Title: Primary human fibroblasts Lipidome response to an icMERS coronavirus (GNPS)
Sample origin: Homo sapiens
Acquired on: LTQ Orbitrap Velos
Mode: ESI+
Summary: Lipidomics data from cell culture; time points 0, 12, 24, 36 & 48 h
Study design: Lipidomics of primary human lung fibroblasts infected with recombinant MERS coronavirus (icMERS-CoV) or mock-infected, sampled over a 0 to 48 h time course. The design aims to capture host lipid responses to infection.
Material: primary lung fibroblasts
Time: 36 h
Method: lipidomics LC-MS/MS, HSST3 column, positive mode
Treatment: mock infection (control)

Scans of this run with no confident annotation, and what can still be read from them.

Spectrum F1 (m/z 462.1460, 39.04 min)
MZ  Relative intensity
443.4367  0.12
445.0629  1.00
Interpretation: Tentative composition C22H30ClNNaO4S+. This scan alone may not settle the call. Much of the strong signal is not assigned to this ion.

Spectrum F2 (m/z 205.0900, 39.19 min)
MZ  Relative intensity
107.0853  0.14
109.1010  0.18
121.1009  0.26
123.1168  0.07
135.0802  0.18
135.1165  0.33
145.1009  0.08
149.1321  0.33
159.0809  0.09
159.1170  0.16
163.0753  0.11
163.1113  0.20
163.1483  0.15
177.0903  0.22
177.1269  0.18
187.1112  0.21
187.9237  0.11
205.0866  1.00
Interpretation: Low-mass fragments fit 145.1009 C11H13+, 123.1168 C9H15+, 109.1010 C8H13+.

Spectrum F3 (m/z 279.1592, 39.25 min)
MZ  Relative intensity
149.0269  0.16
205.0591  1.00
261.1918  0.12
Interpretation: Ion formula C16H23O4+; adduct and structure open. This scan alone may not settle the call. Much of the strong signal is not assigned to this ion.

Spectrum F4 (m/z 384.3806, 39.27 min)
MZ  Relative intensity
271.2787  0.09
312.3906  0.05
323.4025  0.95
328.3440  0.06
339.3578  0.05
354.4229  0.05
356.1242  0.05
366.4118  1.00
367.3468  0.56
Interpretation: Tentative composition C24H50NO2+. This scan alone may not settle the call.

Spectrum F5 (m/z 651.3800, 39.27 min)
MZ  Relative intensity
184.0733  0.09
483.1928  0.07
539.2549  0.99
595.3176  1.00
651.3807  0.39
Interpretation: Losses from the precursor: C4H8 to 595.3176. Ranked ion formulas (unconfirmed): C28H59O16+ (96% of fragment height).

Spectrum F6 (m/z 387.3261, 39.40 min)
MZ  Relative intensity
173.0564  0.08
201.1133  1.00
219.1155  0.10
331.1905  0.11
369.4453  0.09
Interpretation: Tentative composition C24H44NaO2+. Another ion of the same compound would help confirm this.

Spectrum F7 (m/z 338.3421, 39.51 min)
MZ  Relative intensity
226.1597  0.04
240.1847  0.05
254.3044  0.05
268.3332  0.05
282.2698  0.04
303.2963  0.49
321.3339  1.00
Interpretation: Ion formula C22H44NO+; adduct and structure open. This scan alone may not settle the call. Much of the strong signal is not assigned to this ion.

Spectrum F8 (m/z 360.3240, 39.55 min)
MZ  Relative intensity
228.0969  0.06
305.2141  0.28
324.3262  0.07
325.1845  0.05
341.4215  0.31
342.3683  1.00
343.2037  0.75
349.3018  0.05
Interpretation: Tentative composition C24H42NO+. This scan alone may not settle the call.

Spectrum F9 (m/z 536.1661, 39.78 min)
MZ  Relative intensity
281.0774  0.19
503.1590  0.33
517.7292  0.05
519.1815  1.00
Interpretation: Likely siloxane background ion. This scan alone may not settle the call. (p = 0.93)

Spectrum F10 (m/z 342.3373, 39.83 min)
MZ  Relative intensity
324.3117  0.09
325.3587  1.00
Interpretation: Tentative composition C21H44NO2+. Much of the strong signal is not assigned to this ion.

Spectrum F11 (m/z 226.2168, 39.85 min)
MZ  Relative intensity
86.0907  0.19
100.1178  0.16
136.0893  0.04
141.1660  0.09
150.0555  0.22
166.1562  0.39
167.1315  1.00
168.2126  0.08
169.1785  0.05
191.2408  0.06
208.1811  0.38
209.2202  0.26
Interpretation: Tentative composition C14H28NO+.

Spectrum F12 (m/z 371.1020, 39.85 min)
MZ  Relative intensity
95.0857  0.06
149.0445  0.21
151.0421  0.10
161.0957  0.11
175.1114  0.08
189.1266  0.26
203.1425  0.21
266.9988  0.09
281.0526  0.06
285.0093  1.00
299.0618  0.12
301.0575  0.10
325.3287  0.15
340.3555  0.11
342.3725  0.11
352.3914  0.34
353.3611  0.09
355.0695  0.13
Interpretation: Likely siloxane background ion. This scan alone may not settle the call. (p = 0.93)

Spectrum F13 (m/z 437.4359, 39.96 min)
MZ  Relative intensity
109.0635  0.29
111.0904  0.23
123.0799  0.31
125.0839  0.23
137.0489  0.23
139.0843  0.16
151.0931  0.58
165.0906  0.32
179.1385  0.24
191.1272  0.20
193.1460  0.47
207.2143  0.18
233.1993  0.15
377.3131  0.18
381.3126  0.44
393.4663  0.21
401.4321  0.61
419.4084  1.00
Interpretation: Ion formula C29H57O2+; adduct and structure open. This scan alone may not settle the call. Much of the strong signal is not assigned to this ion.

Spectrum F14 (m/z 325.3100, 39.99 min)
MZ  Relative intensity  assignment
95.0855  0.83  C7H11+
97.0650  0.24  C6H9O+
97.1012  1.00  C7H13+
107.0860  0.19  C8H11+
109.1011  0.82  C8H13+
111.0801  0.18  C7H11O+
111.1166  0.51  C8H15+
121.1012  0.40  C9H13+
123.1166  0.54  C9H15+
135.0801  0.16
135.1162  0.32  C10H15+ (loss of C11H26O2)
137.1330  0.20  C10H17+ (loss of C11H24O2)
151.1487  0.33  C11H19+ (loss of C10H22O2)
163.1481  0.21  C12H19+ (loss of C9H22O2)
177.1633  0.16  C13H21+ (loss of C8H20O2)
237.1123  0.16
307.1494  0.24
307.2976  0.31  C21H39O+ (loss of H2O)
Interpretation: C21H41O2+; most likely C21H40O2 as [M+H]+. No structure assigned. (p = 0.86)

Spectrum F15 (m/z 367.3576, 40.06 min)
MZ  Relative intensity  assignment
95.0856  0.31  C7H11+
97.1012  0.49  C7H13+
109.1012  0.39  C8H13+
111.1169  0.36  C8H15+
117.0546  0.24
121.1013  0.13  C9H13+
123.1169  0.31  C9H15+
125.0958  0.08  C8H13O+
125.1323  0.15  C9H17+
135.1171  0.12  C10H15+
137.1326  0.12  C10H17+
149.1325  0.11  C11H17+
163.1476  0.10  C12H19+
265.1405  0.09
324.3633  0.11
325.3092  0.15  C21H41O2+ (loss of C3H6)
339.3734  1.00
349.3442  0.13  C24H45O+ (loss of H2O)
Interpretation: C24H47O2+; most likely C24H46O2 as [M+H]+. No structure assigned. Likely class: Fatty Acyls. (p = 0.72)
